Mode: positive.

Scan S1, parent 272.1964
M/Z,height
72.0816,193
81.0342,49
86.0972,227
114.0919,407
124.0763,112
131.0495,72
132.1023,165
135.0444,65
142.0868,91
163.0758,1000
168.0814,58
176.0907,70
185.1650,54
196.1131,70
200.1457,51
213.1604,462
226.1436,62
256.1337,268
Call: Low-mass fragments fit 142.0868 C7H12NO2+, 132.1023 C6H14NO2+, 124.0763 C7H10NO+, 114.0919 C6H12NO+, 86.0972 C5H12N+, 72.0816 C4H10N+. Commonly read as 86.0972 (leucine or isoleucine immonium), though other structures fit. Candidate ion formulas, none certain: C13H26N3O3+ (57% of fragment height). Observed at 9.0 min.

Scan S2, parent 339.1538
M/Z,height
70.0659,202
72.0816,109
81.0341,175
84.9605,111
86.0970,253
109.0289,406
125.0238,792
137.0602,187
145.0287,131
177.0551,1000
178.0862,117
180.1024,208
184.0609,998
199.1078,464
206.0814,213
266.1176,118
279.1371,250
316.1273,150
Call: Best ion formula, uncertain: C16H23N2O6+. This scan alone may not settle the call. Observed at 9.0 min.
Assigned peaks: 206.0814: C11H12NO3+; 199.1078: C9H15N2O3+; 184.0609: C8H10NO4+; 180.1024: C10H14NO2+; 178.0862: C10H12NO2+; 177.0551: C10H9O3+; 145.0287: C9H5O2+; 137.0602: C8H9O2+; 125.0238: C6H5O3+; 109.0289: C6H5O2+; 86.0970: C5H12N+; 81.0341: C5H5O+; 72.0816: C4H10N+; 70.0659: C4H8N+

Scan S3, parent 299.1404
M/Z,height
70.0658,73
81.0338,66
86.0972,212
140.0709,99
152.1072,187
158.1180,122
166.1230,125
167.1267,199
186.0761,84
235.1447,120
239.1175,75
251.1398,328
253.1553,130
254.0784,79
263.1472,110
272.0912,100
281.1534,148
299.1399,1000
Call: Low-mass fragments fit 166.1230 C10H16NO+, 158.1180 C8H16NO2+, 152.1072 C9H14NO+, 140.0709 C7H10NO2+, 86.0972 C5H12N+, 81.0338 C5H5O+, 70.0658 C4H8N+. Commonly read as 86.0972 (leucine or isoleucine immonium), 70.0658 (proline immonium), though other structures fit. Observed at 9.0 min.

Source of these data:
Source given for the study: cereal vinegar sediment (food)
Instrument: Q Exactive HF-X
Run details: extract: 80% methanol; method: positive mode, HSS T3, Q Exactive HF-X; material: cereal vinegar sediment
Study: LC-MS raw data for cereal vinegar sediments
